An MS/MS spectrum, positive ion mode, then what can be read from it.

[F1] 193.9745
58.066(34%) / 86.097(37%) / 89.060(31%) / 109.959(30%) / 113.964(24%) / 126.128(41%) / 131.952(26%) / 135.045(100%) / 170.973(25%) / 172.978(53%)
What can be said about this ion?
No annotation. RT = 172 s

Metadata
Acquired on: Q Exactive
This injection: run type: blank; method: Q Exactive, C18 reverse phase, positive mode
Title: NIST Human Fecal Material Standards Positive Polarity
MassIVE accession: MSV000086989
